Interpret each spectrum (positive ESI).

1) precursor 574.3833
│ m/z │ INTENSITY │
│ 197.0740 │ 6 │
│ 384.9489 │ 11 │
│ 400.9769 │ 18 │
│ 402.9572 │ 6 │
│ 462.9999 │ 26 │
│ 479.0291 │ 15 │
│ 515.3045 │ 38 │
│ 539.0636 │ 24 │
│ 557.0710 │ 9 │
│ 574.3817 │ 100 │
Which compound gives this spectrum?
The ion is C28H58NNaO7P+. RT = 3.3 min

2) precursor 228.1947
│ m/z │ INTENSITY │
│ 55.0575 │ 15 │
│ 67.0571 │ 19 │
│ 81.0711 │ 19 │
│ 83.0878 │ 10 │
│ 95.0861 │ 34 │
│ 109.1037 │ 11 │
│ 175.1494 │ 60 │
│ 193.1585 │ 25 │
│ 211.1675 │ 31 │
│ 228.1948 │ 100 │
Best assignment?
The ion is C13H26NO2+. This scan alone may not settle the call. RT = 3.3 min.
Annotated peaks: 81.0711: C6H9+ loss of C7H17NO2; 95.0861: C7H11+ loss of C6H15NO2; 175.1494: C13H19+ loss of 2 H2O + NH3; 193.1585: C13H21O+ loss of H2O + NH3; 228.1948: C13H26NO2+ (precursor)

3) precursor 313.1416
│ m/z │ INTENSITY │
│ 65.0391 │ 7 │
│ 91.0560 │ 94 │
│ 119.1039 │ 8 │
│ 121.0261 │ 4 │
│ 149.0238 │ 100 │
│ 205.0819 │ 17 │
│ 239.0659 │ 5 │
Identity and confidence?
The ion is C19H21O4+. This scan alone may not settle the call. RT = 3.4 min

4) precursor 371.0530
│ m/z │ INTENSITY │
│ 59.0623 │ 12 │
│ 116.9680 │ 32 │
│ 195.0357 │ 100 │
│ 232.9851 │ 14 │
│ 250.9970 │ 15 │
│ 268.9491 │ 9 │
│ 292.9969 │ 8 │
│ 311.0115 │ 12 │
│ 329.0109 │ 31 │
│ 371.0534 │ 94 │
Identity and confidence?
Reads as metal adduct ion. This scan alone may not settle the call. RT = 3.4 min

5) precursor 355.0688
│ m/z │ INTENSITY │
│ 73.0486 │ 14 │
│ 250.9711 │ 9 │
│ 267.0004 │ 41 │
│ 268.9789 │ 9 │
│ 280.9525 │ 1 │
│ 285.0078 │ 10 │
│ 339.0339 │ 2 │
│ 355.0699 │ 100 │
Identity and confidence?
Reads as siloxane background ion. RT = 3.1 min

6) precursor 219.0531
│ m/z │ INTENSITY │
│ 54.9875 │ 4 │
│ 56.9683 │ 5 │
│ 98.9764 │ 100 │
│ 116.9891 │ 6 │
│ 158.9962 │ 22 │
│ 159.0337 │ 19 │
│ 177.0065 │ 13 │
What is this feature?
Reads as metal adduct ion. RT = 3.5 min

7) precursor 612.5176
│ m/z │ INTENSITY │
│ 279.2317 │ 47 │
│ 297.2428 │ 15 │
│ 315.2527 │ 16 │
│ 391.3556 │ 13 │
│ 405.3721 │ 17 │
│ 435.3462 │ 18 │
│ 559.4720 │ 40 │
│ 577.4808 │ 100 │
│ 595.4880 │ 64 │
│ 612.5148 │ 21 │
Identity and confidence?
C36H70NO6+; most likely C36H66O6 as [M+NH4]+. No structure assigned. RT = 2.6 min.
Annotated peaks: 279.2317: C18H31O2+; 297.2428: C18H33O3+; 315.2527: C18H35O4+; 391.3556: C26H47O2+; 405.3721: C27H49O2+; 559.4720: C36H63O4+ loss of 2 H2O + NH3; 577.4808: C36H65O5+ loss of H2O + NH3; 612.5148: C36H70NO6+ (precursor)

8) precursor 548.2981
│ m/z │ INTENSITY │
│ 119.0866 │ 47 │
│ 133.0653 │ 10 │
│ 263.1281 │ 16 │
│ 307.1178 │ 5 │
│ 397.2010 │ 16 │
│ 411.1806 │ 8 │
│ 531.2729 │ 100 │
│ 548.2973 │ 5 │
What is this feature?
C33H42NO6+; most likely C33H38O6 as [M+NH4]+. No structure assigned. RT = 2.7 min.
Annotated peaks: 119.0866: C9H11+; 133.0653: C9H9O+; 263.1281: C15H19O4+; 307.1178: C16H19O6+; 397.2010: C24H29O5+ loss of C9H13NO; 411.1806: C24H27O6+ loss of C9H15N; 531.2729: C33H39O6+ loss of NH3; 548.2973: C33H42NO6+ (precursor)

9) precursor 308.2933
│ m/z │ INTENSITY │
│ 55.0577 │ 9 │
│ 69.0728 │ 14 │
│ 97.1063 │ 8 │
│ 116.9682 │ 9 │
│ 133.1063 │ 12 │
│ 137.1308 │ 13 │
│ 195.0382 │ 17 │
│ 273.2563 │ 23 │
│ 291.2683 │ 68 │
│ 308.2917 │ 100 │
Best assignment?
Losses from the precursor: NH3 to 291.2683. Ranked ion formulas (unconfirmed): C20H38NO+ 0.21. RT = 3.0 min

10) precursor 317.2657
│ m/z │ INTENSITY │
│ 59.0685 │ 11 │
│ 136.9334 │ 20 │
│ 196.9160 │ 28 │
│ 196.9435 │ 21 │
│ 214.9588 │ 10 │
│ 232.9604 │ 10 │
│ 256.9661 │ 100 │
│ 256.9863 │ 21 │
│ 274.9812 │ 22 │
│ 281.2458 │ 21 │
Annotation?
Best ion formula, uncertain: C18H37O4+. This scan alone may not settle the call. Some main peaks are unassigned, so the spectrum may be mixed. RT = 3.0 min

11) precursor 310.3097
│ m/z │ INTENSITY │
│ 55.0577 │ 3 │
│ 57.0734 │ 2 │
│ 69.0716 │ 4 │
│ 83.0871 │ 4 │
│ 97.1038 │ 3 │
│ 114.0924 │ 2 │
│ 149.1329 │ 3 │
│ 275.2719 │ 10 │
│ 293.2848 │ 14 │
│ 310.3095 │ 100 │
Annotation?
Likely the lipid FA 20:1 amide (C20H39NO, [M+H]+). RT = 3.6 min.
Annotated peaks: 83.0871: C6H11+; 114.0924: C6H12NO+ loss of C14H28; 149.1329: C11H17+ loss of C9H23NO; 275.2719: C20H35+ loss of H2O + NH3; 293.2848: C20H37O+ loss of NH3; 310.3095: C20H40NO+ (precursor)

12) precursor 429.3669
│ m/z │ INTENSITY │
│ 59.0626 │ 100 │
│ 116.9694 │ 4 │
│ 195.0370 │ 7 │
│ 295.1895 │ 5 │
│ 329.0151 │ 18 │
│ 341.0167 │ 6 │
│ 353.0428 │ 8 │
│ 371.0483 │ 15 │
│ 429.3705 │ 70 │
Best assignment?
Best ion formula, uncertain: C24H49N2O4+. This ion alone may not settle the call. Some main peaks are unassigned, so the spectrum may be mixed. RT = 3.6 min

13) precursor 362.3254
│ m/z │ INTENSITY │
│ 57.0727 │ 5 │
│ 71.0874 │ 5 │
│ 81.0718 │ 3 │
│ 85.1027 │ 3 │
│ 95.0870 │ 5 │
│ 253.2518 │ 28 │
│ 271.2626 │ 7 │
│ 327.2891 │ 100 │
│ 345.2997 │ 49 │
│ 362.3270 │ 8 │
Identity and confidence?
Likely the lipid MG 17:0 (C20H40O4, [M+NH4]+). RT = 3.2 min.
Annotated peaks: 95.0870: C7H11+; 253.2518: C17H33O+ loss of C3H11NO3; 271.2626: C17H35O2+ loss of C3H9NO2; 327.2891: C20H39O3+ loss of H2O + NH3; 345.2997: C20H41O4+ loss of NH3; 362.3270: C20H44NO4+ (precursor)

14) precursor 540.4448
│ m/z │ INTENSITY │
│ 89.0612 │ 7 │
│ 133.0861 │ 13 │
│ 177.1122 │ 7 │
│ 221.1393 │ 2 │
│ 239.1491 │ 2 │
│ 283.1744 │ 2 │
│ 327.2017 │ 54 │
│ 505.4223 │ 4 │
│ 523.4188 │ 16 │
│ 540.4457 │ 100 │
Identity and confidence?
C28H62NO8+; most likely C28H58O8 as [M+NH4]+. No structure assigned. RT = 2.5 min.
Possible structures for C28H58O8 [M+NH4]+ (probability): CCCCCCCCCCCCCCOCCOCCOCCOCCOCCOCCOCCO: 26%; CCCCCCCCCCCCC(C)OCCOCCOCCOCCOCCOCCOCCO (in silico): 6%; none of these: 68%
Annotated peaks: 327.2017: C14H31O8+; 523.4188: C28H59O8+ loss of NH3; 540.4457: C28H62NO8+ (precursor)

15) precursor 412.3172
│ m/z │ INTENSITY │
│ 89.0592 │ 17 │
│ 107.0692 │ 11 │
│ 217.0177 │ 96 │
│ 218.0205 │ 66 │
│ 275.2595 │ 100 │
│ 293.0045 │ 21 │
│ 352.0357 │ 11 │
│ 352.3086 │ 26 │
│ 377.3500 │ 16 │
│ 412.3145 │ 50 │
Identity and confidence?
Small ions: 107.0692 C4H11O3+, 89.0592 C4H9O2+. Commonly read as 89.0592 (polyethylene glycol unit), though other structures fit. RT = 3.2 min

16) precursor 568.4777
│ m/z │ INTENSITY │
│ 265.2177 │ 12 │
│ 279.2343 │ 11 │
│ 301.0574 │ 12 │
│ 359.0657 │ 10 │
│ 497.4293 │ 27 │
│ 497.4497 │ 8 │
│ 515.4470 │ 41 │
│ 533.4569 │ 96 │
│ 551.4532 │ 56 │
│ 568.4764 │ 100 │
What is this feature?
Best ion formula, uncertain: C30H66NO8+. This scan alone may not settle the call. RT = 3.5 min

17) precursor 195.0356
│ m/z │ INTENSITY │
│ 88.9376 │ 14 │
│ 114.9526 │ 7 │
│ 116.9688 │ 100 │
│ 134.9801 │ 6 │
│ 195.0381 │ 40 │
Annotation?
Reads as inorganic or metal-containing ion. RT = 3.3 min

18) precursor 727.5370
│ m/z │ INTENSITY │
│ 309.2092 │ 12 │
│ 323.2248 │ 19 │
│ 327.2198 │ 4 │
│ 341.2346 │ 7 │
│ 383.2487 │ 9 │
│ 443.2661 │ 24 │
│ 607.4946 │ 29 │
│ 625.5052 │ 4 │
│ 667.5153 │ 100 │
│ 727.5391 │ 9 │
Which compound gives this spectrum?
Ranked ion formulas (unconfirmed): C40H76N2O7P+ 0.08. RT = 3.3 min

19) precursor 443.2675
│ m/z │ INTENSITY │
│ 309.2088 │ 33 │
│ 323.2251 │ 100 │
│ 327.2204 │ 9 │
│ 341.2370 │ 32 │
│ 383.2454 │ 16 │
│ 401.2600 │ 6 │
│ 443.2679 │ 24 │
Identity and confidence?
Ranked ion formulas (unconfirmed): C21H39N4O4S+ 0.09. RT = 3.2 min

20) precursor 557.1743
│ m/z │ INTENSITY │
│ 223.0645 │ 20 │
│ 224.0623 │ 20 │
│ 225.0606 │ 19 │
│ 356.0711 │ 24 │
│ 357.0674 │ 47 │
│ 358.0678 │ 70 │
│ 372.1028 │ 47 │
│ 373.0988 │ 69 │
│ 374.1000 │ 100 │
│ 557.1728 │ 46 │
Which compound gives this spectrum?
Ranked ion formulas (unconfirmed): C27H29N2O11+ 0.22. RT = 3.1 min

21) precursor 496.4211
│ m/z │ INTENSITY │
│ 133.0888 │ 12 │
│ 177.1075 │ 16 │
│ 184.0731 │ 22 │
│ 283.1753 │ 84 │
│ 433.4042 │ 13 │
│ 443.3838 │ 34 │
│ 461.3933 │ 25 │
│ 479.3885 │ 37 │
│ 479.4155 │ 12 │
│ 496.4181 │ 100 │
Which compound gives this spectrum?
The ion is C26H58NO7+. This scan alone may not settle the call. RT = 3.1 min

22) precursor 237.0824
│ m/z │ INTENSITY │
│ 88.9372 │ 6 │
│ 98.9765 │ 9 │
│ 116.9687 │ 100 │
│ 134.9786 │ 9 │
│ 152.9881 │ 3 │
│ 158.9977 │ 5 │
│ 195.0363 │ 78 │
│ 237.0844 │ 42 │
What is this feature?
Reads as calcium adduct ion (CaC8H21O3S+). RT = 3.4 min

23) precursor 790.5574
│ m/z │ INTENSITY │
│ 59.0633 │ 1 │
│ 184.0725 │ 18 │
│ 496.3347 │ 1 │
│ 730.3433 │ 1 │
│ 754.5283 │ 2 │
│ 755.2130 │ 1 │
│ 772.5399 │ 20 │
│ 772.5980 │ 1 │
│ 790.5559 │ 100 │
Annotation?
Best ion formula, uncertain: C42H81NO10P+. This scan alone may not settle the call. RT = 3.5 min

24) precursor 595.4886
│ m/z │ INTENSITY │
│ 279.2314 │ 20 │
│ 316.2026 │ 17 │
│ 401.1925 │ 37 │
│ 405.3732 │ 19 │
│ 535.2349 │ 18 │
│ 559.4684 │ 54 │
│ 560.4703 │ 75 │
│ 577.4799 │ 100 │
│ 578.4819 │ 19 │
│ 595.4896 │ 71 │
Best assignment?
The ion is C36H67O6+. This scan alone may not settle the call. RT = 2.6 min

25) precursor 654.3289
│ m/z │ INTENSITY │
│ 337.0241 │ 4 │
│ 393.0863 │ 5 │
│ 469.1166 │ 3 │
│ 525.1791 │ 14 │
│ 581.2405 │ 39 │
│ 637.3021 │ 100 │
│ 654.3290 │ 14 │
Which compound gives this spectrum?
Tentatively CC(C)(C)c1ccc(OP2(=O)OCC3(CO2)COP(=O)(Oc2ccc(C(C)(C)C)cc2C(C)(C)C)OC3)c(C(C)(C)C)c1 (C33H50O8P2, [M+NH4]+). RT = 2.8 min.
Possible structures for C33H50O8P2 [M+NH4]+ (probability): CC(C)(C)c1ccc(OP2(=O)OCC3(CO2)COP(=O)(Oc2ccc(C(C)(C)C)cc2C(C)(C)C)OC3)c(C(C)(C)C)c1: 50%; none of these: 50%
Annotated peaks: 393.0863: C15H23O8P2+; 525.1791: C25H35O8P2+ loss of C8H19N; 581.2405: C29H43O8P2+ loss of C4H11N; 637.3021: C33H51O8P2+ loss of NH3; 654.3290: C33H54NO8P2+ (precursor)

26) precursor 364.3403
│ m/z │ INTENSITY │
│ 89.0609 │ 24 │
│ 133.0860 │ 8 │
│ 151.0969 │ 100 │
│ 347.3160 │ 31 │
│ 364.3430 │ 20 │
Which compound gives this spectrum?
[M+NH4]+ of C20H42O4; probably 2-[2-(2-tetradecoxyethoxy)ethoxy]ethanol, CCCCCCCCCCCCCCOCCOCCOCCO or a near isomer. Class: Organooxygen compounds. RT = 2.8 min.
Possible structures for C20H42O4 [M+NH4]+ (probability): 2-[2-(2-tetradecoxyethoxy)ethoxy]ethanol, CCCCCCCCCCCCCCOCCOCCOCCO: 72%; none of these: 28%
Annotated peaks: 151.0969: C6H15O4+; 347.3160: C20H43O4+ loss of NH3; 364.3430: C20H46NO4+ (precursor)

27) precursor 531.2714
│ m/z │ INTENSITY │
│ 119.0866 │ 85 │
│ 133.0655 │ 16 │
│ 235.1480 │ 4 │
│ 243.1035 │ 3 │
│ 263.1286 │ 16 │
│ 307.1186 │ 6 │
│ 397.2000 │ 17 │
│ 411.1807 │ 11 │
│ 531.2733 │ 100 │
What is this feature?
Best ion formula, uncertain: C33H39O6+. This ion alone may not settle the call. RT = 2.8 min.
Annotated peaks: 119.0866: C9H11+; 133.0655: C9H9O+; 235.1480: C18H19+; 263.1286: C15H19O4+; 307.1186: C16H19O6+; 397.2000: C24H29O5+ loss of C9H10O; 411.1807: C24H27O6+ loss of C9H12; 531.2733: C33H39O6+ (precursor)

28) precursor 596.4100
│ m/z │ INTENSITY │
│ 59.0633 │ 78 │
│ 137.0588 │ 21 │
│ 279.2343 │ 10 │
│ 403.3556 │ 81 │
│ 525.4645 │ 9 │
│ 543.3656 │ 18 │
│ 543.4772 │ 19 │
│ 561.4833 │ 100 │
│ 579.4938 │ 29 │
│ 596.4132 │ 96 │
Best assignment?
The ion is C33H58NO8+. This scan alone may not settle the call. RT = 3.0 min

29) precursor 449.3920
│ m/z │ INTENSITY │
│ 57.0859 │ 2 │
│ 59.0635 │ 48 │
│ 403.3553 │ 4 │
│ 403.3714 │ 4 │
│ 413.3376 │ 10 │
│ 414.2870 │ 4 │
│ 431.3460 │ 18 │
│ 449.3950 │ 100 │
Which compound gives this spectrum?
The ion is C24H53N2O5+. This ion alone may not settle the call. RT = 2.7 min

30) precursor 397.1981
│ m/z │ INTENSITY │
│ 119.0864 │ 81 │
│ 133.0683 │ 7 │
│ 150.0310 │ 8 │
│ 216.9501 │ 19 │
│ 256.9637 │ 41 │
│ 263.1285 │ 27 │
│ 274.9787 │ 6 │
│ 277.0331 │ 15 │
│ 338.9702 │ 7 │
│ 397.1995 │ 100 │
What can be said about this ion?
Best ion formula, uncertain: C24H29O5+. The call may need more than this one scan. RT = 2.8 min.
Annotated peaks: 119.0864: C9H11+; 263.1285: C15H19O4+ loss of C9H10O; 397.1995: C24H29O5+ (precursor)

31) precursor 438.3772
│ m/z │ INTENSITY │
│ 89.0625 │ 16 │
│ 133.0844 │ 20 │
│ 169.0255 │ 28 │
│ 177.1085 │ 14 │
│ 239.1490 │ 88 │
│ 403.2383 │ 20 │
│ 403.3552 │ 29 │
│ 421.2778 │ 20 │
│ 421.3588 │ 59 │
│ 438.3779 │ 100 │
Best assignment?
The ion is C23H52NO6+. This scan alone may not settle the call. RT = 3.4 min

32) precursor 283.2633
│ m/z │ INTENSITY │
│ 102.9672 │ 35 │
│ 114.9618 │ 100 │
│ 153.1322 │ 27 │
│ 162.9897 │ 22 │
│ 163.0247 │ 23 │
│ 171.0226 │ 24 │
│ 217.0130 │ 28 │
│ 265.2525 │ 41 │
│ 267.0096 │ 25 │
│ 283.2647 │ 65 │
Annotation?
Best ion formula, uncertain: C18H35O2+. May be an in-source fragment. Some main peaks are unassigned, so the spectrum may be mixed. RT = 3.1 min

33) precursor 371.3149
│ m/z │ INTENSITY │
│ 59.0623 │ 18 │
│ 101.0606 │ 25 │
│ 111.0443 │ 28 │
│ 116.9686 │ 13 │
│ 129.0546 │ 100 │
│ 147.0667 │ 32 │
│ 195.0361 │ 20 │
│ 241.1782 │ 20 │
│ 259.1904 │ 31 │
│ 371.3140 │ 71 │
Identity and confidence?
[M+H]+ of C22H42O4, probably Di(2-ethylhexyl) adipate, CCCCC(CC)COC(=O)CCCCC(=O)OCC(CC)CCCC. This scan alone may not settle the call. RT = 3.6 min.
Possible structures for C22H42O4 [M+H]+ (probability): Di(2-ethylhexyl) adipate, CCCCC(CC)COC(=O)CCCCC(=O)OCC(CC)CCCC: 70%; Dioctyl adipate, CCCCCCCCOC(=O)CCCCC(=O)OCCCCCCCC: 4%; none of these: 26%
Annotated peaks: 101.0606: C5H9O2+; 111.0443: C6H7O2+; 129.0546: C6H9O3+; 147.0667: C6H11O4+; 259.1904: C14H27O4+ (piece *OC(=O)CCCCC(=O)OCC(CC)CCCC); 371.3140: C22H43O4+ (precursor)

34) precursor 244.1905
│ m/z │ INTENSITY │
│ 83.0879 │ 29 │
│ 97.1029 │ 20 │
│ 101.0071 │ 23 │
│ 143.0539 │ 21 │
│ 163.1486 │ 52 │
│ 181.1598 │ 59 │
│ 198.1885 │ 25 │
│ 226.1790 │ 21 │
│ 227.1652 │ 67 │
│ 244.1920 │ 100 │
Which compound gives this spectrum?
The ion is C13H26NO3+. This scan alone may not settle the call. RT = 3.3 min.
Annotated peaks: 163.1486: C12H19+ loss of CH7NO3; 181.1598: C12H21O+ loss of CH5NO2; 226.1790: C13H24NO2+ loss of H2O; 227.1652: C13H23O3+ loss of NH3; 244.1920: C13H26NO3+ (precursor)

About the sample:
Run type: pooled QC
Method: positive ion mode
Project: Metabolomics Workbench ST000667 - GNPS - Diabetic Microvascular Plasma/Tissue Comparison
